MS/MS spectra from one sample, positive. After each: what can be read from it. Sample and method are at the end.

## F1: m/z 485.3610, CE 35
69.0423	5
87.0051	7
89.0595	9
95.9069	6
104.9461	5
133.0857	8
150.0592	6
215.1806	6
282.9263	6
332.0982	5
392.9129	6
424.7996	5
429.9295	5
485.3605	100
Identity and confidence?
Tentative composition C29H50NaO4+. This ion alone may not settle the call. RT = 4.8 min

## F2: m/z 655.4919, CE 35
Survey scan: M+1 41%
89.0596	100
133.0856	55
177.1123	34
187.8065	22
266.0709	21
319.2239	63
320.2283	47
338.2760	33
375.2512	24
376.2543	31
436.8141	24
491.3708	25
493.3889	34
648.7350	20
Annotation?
Tentative composition C39H68NaO6+. A better scan would help confirm this. RT = 4.8 min.
Peaks:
- 493.3889 C30H53O5+
- 375.2512 C21H36NaO4+
- 319.2239 C18H32NaO3+

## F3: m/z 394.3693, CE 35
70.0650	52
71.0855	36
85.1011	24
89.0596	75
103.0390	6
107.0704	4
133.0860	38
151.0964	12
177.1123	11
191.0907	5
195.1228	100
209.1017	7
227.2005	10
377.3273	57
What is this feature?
Fragments with one fitting formula: 151.0964 C6H15O4+, 133.0860 C6H13O3+, 103.0390 C4H7O3+, 89.0596 C4H9O2+, 85.1011 C6H13+, 71.0855 C5H11+, 70.0650 C4H8N+. The spectrum may be mixed. RT = 4.7 min

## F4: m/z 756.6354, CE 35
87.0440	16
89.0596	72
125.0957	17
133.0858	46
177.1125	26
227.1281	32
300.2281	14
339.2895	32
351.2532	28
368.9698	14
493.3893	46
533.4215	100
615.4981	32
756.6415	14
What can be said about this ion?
Tentative composition C44H86NO8+. A better scan would help confirm this. The spectrum may be mixed. RT = 4.7 min

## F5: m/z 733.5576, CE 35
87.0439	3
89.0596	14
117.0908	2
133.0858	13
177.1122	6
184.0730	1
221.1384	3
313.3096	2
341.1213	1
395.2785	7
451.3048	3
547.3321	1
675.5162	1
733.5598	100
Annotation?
Fragments with one fitting formula: 133.0858 C6H13O3+, 117.0908 C6H13O2+, 89.0596 C4H9O2+, 87.0439 C4H7O2+. The spectrum may be mixed. RT = 4.8 min

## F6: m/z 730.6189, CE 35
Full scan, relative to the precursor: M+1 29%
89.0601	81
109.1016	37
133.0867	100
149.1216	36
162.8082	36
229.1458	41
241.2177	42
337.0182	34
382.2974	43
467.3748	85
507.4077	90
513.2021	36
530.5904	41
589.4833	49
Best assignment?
Tentative composition C42H84NO8+. RT = 4.7 min

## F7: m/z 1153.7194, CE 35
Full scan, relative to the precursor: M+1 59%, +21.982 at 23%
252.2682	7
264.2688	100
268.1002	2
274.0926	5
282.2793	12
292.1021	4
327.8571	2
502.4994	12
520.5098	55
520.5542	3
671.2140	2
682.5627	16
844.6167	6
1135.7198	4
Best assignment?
[M+H]+ of C57H104N2O21; a weak lead is GM3 d18:1/16:0, CCCCCCCCCCCCCC=CC(O)C(COC1OC(CO)C(OC2OC(CO)C(O)C(OC3(C(=O)O)CC(O)C(NC(C)=O)C(C(O)C(O)CO)O3)C2O)C(O)C1O)NC(=O)CCCCCCCCCCCCCCC or something close to it. Class: Sphingolipids. RT = 4.7 min.
Peaks:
- 844.6167 C46H86NO12+
- 682.5627 C40H76NO7+
- 502.4994 C34H64NO+
- 282.2793 C18H36NO+
- 274.0926 C11H16NO7+
- 264.2688 C18H34N+
- 252.2682 C17H34N+
Ranked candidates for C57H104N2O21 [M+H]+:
- GM3 d18:1/16:0, CCCCCCCCCCCCCC=CC(O)C(COC1OC(CO)C(OC2OC(CO)C(O)C(OC3(C(=O)O)CC(O)C(NC(C)=O)C(C(O)C(O)CO)O3)C2O)C(O)C1O)NC(=O)CCCCCCCCCCCCCCC (0.58)
- something else (0.42)

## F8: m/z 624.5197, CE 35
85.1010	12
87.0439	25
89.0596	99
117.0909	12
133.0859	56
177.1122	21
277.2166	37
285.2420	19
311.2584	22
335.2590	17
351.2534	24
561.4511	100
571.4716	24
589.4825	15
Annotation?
Tentative composition C37H70NO6+. The spectrum may be mixed. RT = 4.7 min.
Peaks:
- 589.4825 C37H65O5+ loss of H2O + NH3
- 571.4716 C37H63O4+ loss of 2 H2O + NH3
- 561.4511 C35H61O5+ loss of C2H9NO
- 351.2534 C21H35O4+
- 335.2590 C21H35O3+
- 311.2584 C19H35O3+
- 285.2420 C17H33O3+
- 277.2166 C18H29O2+
- 117.0909 C6H13O2+
- 87.0439 C4H7O2+
- 85.1010 C6H13+

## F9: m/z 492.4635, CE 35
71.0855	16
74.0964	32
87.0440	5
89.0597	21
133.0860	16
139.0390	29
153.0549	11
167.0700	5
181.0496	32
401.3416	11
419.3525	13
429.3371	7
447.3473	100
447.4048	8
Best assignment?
Tentative composition C28H62NO5+. The spectrum may be mixed. RT = 4.6 min

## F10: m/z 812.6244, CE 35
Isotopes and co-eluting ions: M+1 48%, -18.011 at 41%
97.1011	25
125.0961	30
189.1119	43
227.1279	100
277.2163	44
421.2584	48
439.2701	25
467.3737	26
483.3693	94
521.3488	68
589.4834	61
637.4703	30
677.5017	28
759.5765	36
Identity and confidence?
Ion C46H86NO10+, likely [M+NH4]+ of C46H82O10; structure open. RT = 4.8 min.
Peaks:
- 759.5765 C46H79O8+ loss of 2 H2O + NH3
- 589.4834 C37H65O5+
- 483.3693 C28H51O6+
- 467.3737 C28H51O5+
- 439.2701 C24H39O7+
- 421.2584 C24H37O6+
- 277.2163 C18H29O2+
- 227.1279 C12H19O4+
- 189.1119 C9H17O4+
- 125.0961 C8H13O+
- 97.1011 C7H13+

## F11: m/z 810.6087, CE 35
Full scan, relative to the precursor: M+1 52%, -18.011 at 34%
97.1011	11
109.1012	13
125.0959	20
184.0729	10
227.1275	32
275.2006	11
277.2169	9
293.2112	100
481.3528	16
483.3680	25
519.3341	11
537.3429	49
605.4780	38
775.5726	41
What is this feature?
Precursor loses H2O + NH3 to 775.5726. Fragments with one fitting formula: 125.0959 C8H13O+, 109.1012 C8H13+, 97.1011 C7H13+. RT = 4.8 min

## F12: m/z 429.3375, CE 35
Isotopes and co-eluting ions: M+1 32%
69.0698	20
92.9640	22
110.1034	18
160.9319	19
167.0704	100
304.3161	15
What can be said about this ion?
Tentative composition C28H45O3+. RT = 4.6 min.
Peaks:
- 167.0704 C9H11O3+
- 69.0698 C5H9+

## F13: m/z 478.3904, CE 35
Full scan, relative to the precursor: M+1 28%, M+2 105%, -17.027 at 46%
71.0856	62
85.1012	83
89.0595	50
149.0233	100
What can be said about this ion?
Ion formula C29H52NO4+; adduct and structure open. A better scan would help confirm this. RT = 4.6 min.
Peaks:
- 149.0233 C8H5O3+
- 85.1012 C6H13+
- 71.0856 C5H11+
Ranked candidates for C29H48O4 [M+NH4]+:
- 1-O-decyl 2-O-undecyl benzene-1,2-dicarboxylate, CCCCCCCCCCCOC(=O)c1ccccc1C(=O)OCCCCCCCCCC (0.20)
- 2-(3,18-dimethylnonadecan-4-yloxycarbonyl)benzoic acid, CCC(C)C(CCCCCCCCCCCCCC(C)C)OC(=O)c1ccccc1C(=O)O (0.07)
- 2-(19-methylicosan-5-yloxycarbonyl)benzoic acid, CCCCC(CCCCCCCCCCCCCC(C)C)OC(=O)c1ccccc1C(=O)O (0.06)
- CC(C)CCCCCCCCCCOC(=O)c1ccccc1C(=O)OCCCCCC(C)C (0.06)
- 2-(3-methylicosan-4-yloxycarbonyl)benzoic acid, CCCCCCCCCCCCCCCCC(OC(=O)c1ccccc1C(=O)O)C(C)CC (0.05)
- something else (0.56)

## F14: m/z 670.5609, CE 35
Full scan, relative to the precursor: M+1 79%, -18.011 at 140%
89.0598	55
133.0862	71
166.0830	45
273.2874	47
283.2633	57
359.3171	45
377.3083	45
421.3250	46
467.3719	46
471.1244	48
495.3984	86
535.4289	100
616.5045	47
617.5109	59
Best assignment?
Tentative composition C39H76NO7+. A better scan would help confirm this. RT = 4.6 min

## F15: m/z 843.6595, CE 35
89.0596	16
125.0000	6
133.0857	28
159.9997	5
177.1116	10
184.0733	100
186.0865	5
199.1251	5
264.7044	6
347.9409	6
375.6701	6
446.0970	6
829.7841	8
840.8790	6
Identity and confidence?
Fragments with one fitting formula: 133.0857 C6H13O3+, 89.0596 C4H9O2+. RT = 4.6 min

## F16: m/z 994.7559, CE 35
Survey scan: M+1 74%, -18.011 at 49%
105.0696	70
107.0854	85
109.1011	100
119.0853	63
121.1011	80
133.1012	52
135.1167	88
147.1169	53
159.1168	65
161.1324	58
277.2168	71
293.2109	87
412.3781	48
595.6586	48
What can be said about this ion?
Tentative composition C57H104NO12+. RT = 4.8 min.
Peaks:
- 412.3781 C25H50NO3+
- 293.2109 C18H29O3+
- 277.2168 C18H29O2+
- 161.1324 C12H17+
- 159.1168 C12H15+
- 147.1169 C11H15+
- 135.1167 C10H15+
- 133.1012 C10H13+
- 121.1011 C9H13+
- 119.0853 C9H11+
- 109.1011 C8H13+
- 107.0854 C8H11+
- 105.0696 C8H9+

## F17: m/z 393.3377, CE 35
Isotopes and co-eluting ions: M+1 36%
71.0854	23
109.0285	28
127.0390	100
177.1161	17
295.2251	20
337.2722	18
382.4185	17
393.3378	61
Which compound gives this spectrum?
Fragments with one fitting formula: 127.0390 C6H7O3+, 109.0285 C6H5O2+, 71.0854 C5H11+. RT = 4.7 min

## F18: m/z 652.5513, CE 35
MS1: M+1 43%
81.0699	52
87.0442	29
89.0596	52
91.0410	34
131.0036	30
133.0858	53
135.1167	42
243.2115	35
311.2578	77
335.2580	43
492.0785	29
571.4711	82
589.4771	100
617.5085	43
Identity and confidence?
Ion formula C39H74NO6+; adduct and structure open. Class: Glycerolipids. A better scan would help confirm this. RT = 4.7 min.
Peaks:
- 571.4711 C37H63O4+ loss of C2H11NO2
- 335.2580 C21H35O3+
- 311.2578 C19H35O3+
- 243.2115 C18H27+
- 135.1167 C10H15+
- 87.0442 C4H7O2+
- 81.0699 C6H9+

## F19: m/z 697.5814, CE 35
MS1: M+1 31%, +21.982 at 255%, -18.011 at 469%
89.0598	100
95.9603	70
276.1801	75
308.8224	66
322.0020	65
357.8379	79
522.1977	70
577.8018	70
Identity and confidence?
Tentative composition C41H78NO7+. What was isolated is the M+1 isotope of that ion. RT = 4.7 min

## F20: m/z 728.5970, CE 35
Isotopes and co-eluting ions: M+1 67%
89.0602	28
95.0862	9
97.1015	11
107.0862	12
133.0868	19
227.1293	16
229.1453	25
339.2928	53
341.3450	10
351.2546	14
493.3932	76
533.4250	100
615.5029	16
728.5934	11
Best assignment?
Fragments with one fitting formula: 97.1015 C7H13+, 89.0602 C4H9O2+. RT = 4.7 min

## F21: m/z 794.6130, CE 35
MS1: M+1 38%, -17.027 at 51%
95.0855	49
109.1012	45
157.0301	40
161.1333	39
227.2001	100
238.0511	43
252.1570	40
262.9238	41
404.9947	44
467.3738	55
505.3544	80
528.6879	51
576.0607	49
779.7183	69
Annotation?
Tentative composition C46H84NO9+. This ion alone may not settle the call. RT = 4.8 min

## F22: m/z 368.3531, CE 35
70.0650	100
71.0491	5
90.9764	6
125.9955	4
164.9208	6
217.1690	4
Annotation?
Tentative composition C23H46NO2+. RT = 4.6 min.
Peaks:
- 71.0491 C4H7O+
- 70.0650 C4H8N+

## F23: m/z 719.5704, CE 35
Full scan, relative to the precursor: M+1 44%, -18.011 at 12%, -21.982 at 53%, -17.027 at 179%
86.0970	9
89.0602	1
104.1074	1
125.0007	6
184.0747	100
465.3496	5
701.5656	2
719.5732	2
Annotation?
Ion C39H80N2O7P+, likely [M+H]+ of C39H79N2O7P; structure open. RT = 4.7 min.
Peaks:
- 719.5732 C39H80N2O7P+ (precursor)
- 184.0747 C12H10NO+
- 125.0007 C2H6O4P+
- 86.0970 C5H12N+

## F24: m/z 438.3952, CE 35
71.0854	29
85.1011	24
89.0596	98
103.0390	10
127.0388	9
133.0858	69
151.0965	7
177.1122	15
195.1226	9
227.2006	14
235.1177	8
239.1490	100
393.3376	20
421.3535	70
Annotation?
Fragments with one fitting formula: 151.0965 C6H15O4+, 133.0858 C6H13O3+, 127.0388 C6H7O3+, 103.0390 C4H7O3+, 89.0596 C4H9O2+, 85.1011 C6H13+, 71.0854 C5H11+. The spectrum may be mixed. RT = 4.7 min

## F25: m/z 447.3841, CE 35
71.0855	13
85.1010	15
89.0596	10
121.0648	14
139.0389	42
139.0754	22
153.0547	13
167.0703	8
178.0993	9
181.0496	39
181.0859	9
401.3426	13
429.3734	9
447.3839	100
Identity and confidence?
Tentative composition C29H51O3+. The spectrum may be mixed. RT = 4.6 min.
Peaks:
- 447.3839 C29H51O3+ (precursor)
- 429.3734 C29H49O2+ loss of H2O
- 401.3426 C27H45O2+ loss of C2H6O
- 181.0859 C10H13O3+
- 178.0993 C11H14O2+•
- 167.0703 C9H11O3+
- 153.0547 C8H9O3+
- 139.0754 C8H11O2+
- 139.0389 C7H7O3+
- 121.0648 C8H9O+
- 85.1010 C6H13+
- 71.0855 C5H11+
Ranked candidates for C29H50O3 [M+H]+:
- Tocopherylquinone, CC1=C(C)C(=O)C(CCC(C)(O)CCCC(C)CCCC(C)CCCC(C)C)=C(C)C1=O (0.35)
- docosyl 4-hydroxybenzoate, CCCCCCCCCCCCCCCCCCCCCCOC(=O)c1ccc(O)cc1 (0.07)
- butyl 4-(16-methylheptadecoxy)benzoate, CCCCOC(=O)c1ccc(OCCCCCCCCCCCCCCCC(C)C)cc1 (0.04)
- something else (0.54)

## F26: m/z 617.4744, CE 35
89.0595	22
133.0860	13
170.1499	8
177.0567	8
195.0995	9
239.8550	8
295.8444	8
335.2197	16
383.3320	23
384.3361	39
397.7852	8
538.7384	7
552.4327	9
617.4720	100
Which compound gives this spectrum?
Ion C36H66NaO6+, likely [M+Na]+ of C36H66O6; structure open. Class: Fatty Acyls. A better scan would help confirm this. The spectrum may be mixed. RT = 4.8 min.
Peaks:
- 617.4720 C36H66NaO6+ (precursor)
- 335.2197 C18H32NaO4+
- 195.0995 C9H16NaO3+

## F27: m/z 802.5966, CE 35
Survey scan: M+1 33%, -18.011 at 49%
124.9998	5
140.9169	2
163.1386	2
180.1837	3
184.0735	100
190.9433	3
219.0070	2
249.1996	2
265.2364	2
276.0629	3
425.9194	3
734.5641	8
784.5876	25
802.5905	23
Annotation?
Likely the lipid PC 36:2;O (C44H84NO9P, [M+H]+). RT = 4.8 min.
Peaks:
- 802.5905 C44H85NO9P+ (precursor)
- 784.5876 C44H83NO8P+ loss of H2O
- 184.0735 C5H15NO4P+
- 124.9998 C2H6O4P+

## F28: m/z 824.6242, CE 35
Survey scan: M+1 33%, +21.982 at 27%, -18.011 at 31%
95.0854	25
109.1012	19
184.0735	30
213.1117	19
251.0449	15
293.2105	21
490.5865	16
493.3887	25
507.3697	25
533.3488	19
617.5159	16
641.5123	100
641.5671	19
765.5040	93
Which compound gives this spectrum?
Fragments with one fitting formula: 109.1012 C8H13+, 95.0854 C7H11+. RT = 4.8 min

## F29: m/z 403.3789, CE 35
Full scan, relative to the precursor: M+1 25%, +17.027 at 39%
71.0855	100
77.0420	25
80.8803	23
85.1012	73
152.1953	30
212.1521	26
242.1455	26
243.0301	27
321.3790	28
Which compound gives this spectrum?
Tentative composition C24H51O4+. Much of the strong signal is not assigned to this ion. RT = 4.7 min

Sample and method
Sample origin: Homo sapiens
Instrument: Obitrap ID-X Tribrid
Study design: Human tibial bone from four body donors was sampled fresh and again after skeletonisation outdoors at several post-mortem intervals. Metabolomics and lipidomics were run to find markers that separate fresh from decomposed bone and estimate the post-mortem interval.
Time: 2-10 days (fresh, pre-placement)
Method: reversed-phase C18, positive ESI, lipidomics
Decomposition stage: Fresh
Material: tibial bone
Clinical group: deceased body donor
Data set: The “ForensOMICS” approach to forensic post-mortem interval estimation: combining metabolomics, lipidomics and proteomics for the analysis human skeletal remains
